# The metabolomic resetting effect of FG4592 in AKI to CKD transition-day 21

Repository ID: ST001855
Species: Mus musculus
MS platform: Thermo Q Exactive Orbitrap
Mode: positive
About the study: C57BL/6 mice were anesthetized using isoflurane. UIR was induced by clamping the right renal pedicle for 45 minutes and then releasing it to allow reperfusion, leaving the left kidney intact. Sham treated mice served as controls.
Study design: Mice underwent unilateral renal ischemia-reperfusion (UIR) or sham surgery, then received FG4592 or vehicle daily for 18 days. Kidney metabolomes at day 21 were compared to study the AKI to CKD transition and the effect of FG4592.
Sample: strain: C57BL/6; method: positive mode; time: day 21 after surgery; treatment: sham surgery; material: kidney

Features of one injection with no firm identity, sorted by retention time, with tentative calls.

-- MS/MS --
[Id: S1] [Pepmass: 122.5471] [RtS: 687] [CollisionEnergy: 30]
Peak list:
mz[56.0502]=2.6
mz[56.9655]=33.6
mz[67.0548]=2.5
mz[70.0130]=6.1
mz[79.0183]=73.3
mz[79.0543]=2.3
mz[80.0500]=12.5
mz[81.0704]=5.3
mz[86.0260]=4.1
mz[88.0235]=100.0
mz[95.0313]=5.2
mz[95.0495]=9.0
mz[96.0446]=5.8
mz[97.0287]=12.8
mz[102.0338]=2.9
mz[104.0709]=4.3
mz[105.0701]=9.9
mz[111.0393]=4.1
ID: Unknown. The spectrum may be mixed.

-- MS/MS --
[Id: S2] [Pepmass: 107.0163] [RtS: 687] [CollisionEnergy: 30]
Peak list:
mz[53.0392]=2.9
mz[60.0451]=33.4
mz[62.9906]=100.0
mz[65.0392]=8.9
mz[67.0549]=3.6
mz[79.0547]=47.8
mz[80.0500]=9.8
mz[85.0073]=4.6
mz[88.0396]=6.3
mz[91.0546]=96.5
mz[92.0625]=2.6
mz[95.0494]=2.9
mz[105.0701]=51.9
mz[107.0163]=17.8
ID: Not annotated. The spectrum may be mixed.

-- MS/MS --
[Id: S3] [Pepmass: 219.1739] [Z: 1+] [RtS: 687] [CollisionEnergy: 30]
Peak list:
mz[203.1429]=7.0 (C14H19O+)
mz[204.1460]=0.6
mz[219.1742]=100.0 (precursor)
ID: The ion is C15H23O+. A better scan would help confirm this.

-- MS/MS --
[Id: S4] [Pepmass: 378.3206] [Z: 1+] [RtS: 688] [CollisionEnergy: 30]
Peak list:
mz[126.0219]=8.8
mz[146.1175]=1.5
mz[272.2582]=66.7 (C16H34NO2+)
mz[273.2603]=5.7
mz[316.2848]=29.4 (C18H38NO3+)
mz[317.2877]=3.6
mz[378.3212]=100.0 (precursor)
ID: [M+H]+ of C20H43NO5; probably CCCCCCCCCCN(CCOCCO)CCOCCOCCO or a near isomer.
Ranked candidates for C20H43NO5 [M+H]+: CCCCCCCCCCN(CCOCCO)CCOCCOCCO: 0.71 | not listed: 0.29

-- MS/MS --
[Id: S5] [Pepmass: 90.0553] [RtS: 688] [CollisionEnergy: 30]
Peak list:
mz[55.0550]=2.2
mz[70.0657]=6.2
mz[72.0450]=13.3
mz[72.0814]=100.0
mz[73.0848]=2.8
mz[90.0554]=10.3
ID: The ion is C3H8NO2+. Some main peaks are unassigned, so the spectrum may be mixed.

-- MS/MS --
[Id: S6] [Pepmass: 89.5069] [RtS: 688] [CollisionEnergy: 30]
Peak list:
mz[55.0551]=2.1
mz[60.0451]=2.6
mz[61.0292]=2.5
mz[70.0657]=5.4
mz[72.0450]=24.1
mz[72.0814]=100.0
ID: No annotation. The spectrum may be mixed.

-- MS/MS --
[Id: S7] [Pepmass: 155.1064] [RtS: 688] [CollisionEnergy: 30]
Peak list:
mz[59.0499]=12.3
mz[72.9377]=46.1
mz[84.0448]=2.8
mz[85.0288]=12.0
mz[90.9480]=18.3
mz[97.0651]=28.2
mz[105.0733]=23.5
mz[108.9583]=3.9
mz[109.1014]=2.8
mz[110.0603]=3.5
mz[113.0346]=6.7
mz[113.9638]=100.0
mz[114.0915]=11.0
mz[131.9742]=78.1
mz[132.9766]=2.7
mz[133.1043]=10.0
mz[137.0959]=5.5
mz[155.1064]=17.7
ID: Likely formula C9H14O2 ([M+H]+, ion C9H15O2+). Some main peaks are unassigned, so the spectrum may be mixed. The spectrum may be mixed.

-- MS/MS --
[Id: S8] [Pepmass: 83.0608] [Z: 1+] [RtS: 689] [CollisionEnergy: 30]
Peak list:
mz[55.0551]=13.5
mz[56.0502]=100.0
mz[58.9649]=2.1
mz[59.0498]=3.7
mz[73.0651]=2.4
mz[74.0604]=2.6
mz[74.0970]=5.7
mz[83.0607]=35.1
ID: Mass differences fit HCN to 56.0502.

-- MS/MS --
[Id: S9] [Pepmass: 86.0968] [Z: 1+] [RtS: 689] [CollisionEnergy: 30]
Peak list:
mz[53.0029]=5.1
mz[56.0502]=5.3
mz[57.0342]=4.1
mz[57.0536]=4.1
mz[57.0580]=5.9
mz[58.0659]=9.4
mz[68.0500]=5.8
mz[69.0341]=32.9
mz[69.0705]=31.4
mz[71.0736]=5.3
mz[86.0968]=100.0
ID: Mass differences fit NH3 to 69.0705, C2H4 to 58.0659. Small ions: 69.0705 C5H9+.

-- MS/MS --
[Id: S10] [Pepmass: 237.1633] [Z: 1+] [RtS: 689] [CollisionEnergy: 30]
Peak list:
mz[57.0706]=8.1 (C4H9+)
mz[67.0552]=2.1
mz[81.0706]=4.4 (C6H9+)
mz[91.0549]=5.1 (C7H7+)
mz[95.0862]=5.1 (C7H11+)
mz[107.0857]=7.1 (C8H11+)
mz[109.1017]=5.2 (C8H13+)
mz[120.0813]=2.2
mz[131.0855]=100.0 (C10H11+)
mz[132.0892]=6.0
mz[143.9751]=4.1
mz[159.1174]=2.2
mz[167.9933]=2.3
mz[172.9775]=16.3
mz[181.0862]=2.4
mz[186.1848]=11.5
mz[190.9881]=13.2
mz[222.1405]=7.0
ID: The ion is C18H21+. A better scan would help confirm this.
Ranked candidates: 1,1-bis(3,5-dimethylphenyl)ethanol, Cc1cc(C)cc(C(C)(O)c2cc(C)cc(C)c2)c1 as [M+H-H2O]+: 0.07 | 4-[1-(3,4-dimethylphenyl)ethenyl]-1,2-dimethylbenzene, C=C(c1ccc(C)c(C)c1)c1ccc(C)c(C)c1 as [M+H]+: 0.04 | 1-[1-(3,5-dimethylphenyl)ethenyl]-3,5-dimethylbenzene, C=C(c1cc(C)cc(C)c1)c1cc(C)cc(C)c1 as [M+H]+: 0.04 | 1,1-bis(2,5-dimethylphenyl)ethanol, Cc1ccc(C)c(C(C)(O)c2cc(C)ccc2C)c1 as [M+H-H2O]+: 0.03 | not listed: 0.82

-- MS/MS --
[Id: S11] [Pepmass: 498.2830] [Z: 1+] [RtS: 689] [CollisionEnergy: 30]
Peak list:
mz[57.0706]=8.1 (C4H9+)
mz[60.0452]=5.1 (C2H6NO+)
mz[71.0862]=7.5 (C5H11+)
mz[83.0861]=5.0 (C6H11+)
mz[85.1017]=6.1 (C6H13+)
mz[86.0970]=6.5 (C5H12N+)
mz[88.0397]=47.2 (C3H6NO2+)
mz[95.0861]=6.8 (C7H11+)
mz[106.0500]=20.8 (C3H8NO3+)
mz[109.1016]=5.8 (C8H13+)
mz[155.0101]=31.2 (C3H8O5P+)
mz[173.0210]=10.0 (C3H10O6P+)
mz[184.0733]=100.0 (C5H15NO4P+)
mz[185.0767]=28.7
mz[186.0779]=6.6
mz[313.2733]=96.1 (C19H37O3+)
mz[314.2769]=11.0
mz[326.2684]=10.7
ID: A weak lead: LPS 16:0, C22H44NO9P, [M+H]+.

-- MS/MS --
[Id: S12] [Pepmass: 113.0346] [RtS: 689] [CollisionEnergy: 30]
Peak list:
mz[68.0501]=6.6
mz[69.0340]=1.4
mz[69.0705]=4.4
mz[70.0293]=25.8 (C3H4NO+)
mz[70.0657]=4.3
mz[72.0450]=1.8
mz[72.0814]=2.0
mz[79.0547]=2.3
mz[86.0605]=3.3
mz[89.0023]=2.9
mz[91.0577]=4.5
mz[95.0244]=3.1 (C4H3N2O+)
mz[96.0083]=15.3 (C4H2NO2+)
mz[96.0447]=3.0
mz[96.0811]=2.7
mz[98.0075]=4.6
mz[99.0063]=1.3
mz[113.0347]=100.0 (precursor)
ID: [M+H]+ of C4H4N2O2; best candidate, uncertain: Uracil, O=c1cc[nH]c(=O)[nH]1.
Ranked candidates for C4H4N2O2 [M+H]+: Uracil, O=c1cc[nH]c(=O)[nH]1: 0.56 | not listed: 0.44

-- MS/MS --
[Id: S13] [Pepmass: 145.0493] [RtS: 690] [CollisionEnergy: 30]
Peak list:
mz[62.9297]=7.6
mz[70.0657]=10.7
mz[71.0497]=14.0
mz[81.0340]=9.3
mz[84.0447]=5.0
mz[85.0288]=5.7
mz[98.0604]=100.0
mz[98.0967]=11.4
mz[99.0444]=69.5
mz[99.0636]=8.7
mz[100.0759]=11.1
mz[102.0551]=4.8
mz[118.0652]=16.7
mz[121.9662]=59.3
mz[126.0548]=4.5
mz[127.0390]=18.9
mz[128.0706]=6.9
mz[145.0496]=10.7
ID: Mass differences fit CH2O2 to 99.0444. Small ions: 127.0390 C6H7O3+, 99.0444 C5H7O2+, 85.0288 C4H5O2+, 81.0340 C5H5O+, 71.0497 C4H7O+. The spectrum may be mixed.

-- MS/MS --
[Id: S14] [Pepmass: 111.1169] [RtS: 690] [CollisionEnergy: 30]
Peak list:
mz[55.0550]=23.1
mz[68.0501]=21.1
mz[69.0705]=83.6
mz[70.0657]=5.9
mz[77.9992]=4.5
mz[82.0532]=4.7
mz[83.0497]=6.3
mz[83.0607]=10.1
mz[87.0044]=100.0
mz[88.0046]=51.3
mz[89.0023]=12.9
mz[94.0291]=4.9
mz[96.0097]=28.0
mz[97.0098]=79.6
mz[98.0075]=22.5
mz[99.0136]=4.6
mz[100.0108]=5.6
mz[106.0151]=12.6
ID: Best ion formula, uncertain: C8H15+. Some main peaks are unassigned, so the spectrum may be mixed. The spectrum may be mixed.

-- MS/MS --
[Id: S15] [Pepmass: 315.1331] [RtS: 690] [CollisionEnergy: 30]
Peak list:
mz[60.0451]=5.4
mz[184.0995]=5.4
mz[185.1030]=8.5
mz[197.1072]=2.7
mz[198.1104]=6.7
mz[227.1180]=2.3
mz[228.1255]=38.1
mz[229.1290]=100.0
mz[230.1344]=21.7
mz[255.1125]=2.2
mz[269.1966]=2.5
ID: The ion is C17H19N2O4+. A better scan would help confirm this.

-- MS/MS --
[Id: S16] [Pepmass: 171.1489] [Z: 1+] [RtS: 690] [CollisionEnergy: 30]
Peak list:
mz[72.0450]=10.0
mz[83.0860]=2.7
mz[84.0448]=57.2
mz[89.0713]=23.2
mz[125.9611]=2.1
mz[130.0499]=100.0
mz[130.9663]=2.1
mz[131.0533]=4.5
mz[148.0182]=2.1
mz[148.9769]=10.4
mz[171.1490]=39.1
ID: Best ion formula, uncertain: C9H19N2O+.

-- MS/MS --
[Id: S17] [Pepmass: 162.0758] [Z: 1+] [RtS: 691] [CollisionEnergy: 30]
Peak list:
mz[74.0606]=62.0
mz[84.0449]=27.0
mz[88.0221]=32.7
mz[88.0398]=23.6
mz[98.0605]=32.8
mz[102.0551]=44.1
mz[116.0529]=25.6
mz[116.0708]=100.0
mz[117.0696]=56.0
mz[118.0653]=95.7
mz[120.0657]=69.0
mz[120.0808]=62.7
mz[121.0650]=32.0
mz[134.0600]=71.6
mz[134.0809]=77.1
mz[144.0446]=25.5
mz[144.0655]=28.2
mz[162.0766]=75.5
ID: Likely formula C6H11NO4 ([M+H]+, ion C6H12NO4+). The spectrum may be mixed.

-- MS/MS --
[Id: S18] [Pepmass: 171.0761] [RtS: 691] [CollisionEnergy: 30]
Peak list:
mz[72.0450]=11.8 (C3H6NO+)
mz[83.0860]=3.0
mz[84.0448]=57.7 (C4H6NO+)
mz[89.0714]=24.9 (C3H9N2O+)
mz[130.0499]=100.0 (C5H8NO3+)
mz[130.9660]=2.1
mz[131.0533]=3.8
mz[148.9769]=9.6
ID: [M+H-H2O]+ of C7H12N2O4; best candidate, uncertain: Aceglutamide, CC(=O)NC(CCC(N)=O)C(=O)O. The spectrum may be mixed.
Ranked candidates for C7H12N2O4 [M+H-H2O]+: Aceglutamide, CC(=O)NC(CCC(N)=O)C(=O)O: 0.55 | not listed: 0.45

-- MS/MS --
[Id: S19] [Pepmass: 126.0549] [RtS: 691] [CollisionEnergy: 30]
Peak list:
mz[56.0502]=7.3 (C3H6N+)
mz[70.0658]=9.0 (C4H8N+)
mz[71.0497]=6.1 (C4H7O+)
mz[80.0500]=31.1 (C5H6N+)
mz[81.0340]=10.2 (C5H5O+)
mz[81.0451]=8.6
mz[82.0656]=17.1 (C5H8N+)
mz[84.0449]=44.6 (C4H6NO+)
mz[84.0812]=6.6
mz[85.0289]=6.0 (C4H5O2+)
mz[86.0605]=16.3
mz[98.0604]=23.0 (C5H8NO+)
mz[107.0606]=6.3
mz[108.0447]=71.0 (C6H6NO+)
mz[109.0288]=7.7 (C6H5O2+)
mz[109.0399]=8.4
mz[110.0238]=18.0 (C5H4NO2+)
mz[126.0551]=100.0 (precursor)
ID: Likely formula C6H7NO2 ([M+H]+, ion C6H8NO2+).

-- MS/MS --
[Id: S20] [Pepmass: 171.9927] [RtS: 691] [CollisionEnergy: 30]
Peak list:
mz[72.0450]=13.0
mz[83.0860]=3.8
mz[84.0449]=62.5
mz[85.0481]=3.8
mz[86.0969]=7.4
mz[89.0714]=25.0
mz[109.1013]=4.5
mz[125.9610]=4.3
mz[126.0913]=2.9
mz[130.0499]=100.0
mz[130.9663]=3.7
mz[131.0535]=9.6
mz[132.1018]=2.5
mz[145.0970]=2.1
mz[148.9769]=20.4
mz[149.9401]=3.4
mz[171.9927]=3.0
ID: No confident match or formula. The spectrum may be mixed.

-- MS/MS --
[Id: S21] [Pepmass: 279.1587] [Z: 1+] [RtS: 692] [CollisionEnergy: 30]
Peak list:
mz[57.0707]=29.0 (C4H9+)
mz[149.0233]=100.0 (C8H5O3+)
mz[150.0265]=5.0
mz[167.0337]=2.1
ID: Tentatively Dibutyl phthalate, CCCCOC(=O)c1ccccc1C(=O)OCCCC or a related isomer (C16H22O4, [M+H]+).
Ranked candidates for C16H22O4 [M+H]+: Dibutyl phthalate, CCCCOC(=O)c1ccccc1C(=O)OCCCC: 0.55 | Diisobutyl phthalate, CC(C)COC(=O)c1ccccc1C(=O)OCC(C)C: 0.11 | not listed: 0.34

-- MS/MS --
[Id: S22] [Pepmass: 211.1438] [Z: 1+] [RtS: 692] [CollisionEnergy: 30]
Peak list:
mz[70.0657]=26.4 (C4H8N+)
mz[81.0703]=8.7 (C6H9+)
mz[86.0968]=40.0 (C5H12N+)
mz[95.0860]=10.3 (C7H11+)
mz[98.0604]=10.8 (C5H8NO+)
mz[109.1013]=10.7 (C8H13+)
mz[128.9509]=27.5
mz[133.1015]=5.1 (C10H13+)
mz[135.0806]=13.6 (C9H11O+)
mz[146.9613]=51.3
mz[147.1170]=5.7
mz[147.9450]=15.6
mz[169.0974]=13.3 (C8H13N2O2+)
mz[169.9775]=11.9
mz[170.0806]=10.2
mz[171.1488]=5.5
mz[183.1493]=9.5 (C10H19N2O+)
mz[211.1444]=100.0 (precursor)
ID: Best ion formula, uncertain: C11H19N2O2+. The spectrum may be mixed.

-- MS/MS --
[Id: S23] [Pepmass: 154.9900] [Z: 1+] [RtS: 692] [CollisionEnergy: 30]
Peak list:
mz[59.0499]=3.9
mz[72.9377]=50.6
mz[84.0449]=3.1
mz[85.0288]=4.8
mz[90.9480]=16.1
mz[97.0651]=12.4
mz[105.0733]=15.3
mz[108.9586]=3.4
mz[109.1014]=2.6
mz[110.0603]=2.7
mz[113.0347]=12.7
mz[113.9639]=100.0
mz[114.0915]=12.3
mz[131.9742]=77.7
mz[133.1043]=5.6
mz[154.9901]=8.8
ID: Likely inorganic or metal-containing ion.

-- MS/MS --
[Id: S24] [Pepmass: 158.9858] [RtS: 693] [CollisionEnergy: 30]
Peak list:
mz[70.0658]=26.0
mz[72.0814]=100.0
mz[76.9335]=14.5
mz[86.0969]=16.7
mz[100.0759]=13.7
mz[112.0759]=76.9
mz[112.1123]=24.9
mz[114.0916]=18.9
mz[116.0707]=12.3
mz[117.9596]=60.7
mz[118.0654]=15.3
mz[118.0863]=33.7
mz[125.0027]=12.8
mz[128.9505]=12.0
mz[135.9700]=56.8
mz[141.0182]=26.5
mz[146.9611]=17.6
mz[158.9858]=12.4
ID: Not annotated.

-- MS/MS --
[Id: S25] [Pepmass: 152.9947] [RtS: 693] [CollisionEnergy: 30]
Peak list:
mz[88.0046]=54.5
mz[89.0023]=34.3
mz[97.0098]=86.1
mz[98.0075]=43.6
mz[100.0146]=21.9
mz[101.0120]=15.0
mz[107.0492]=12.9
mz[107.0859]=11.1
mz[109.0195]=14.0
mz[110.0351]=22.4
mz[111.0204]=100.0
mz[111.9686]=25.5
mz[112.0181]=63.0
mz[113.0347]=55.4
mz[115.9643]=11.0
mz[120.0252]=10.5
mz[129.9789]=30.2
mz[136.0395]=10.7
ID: Not annotated. The spectrum may be mixed.
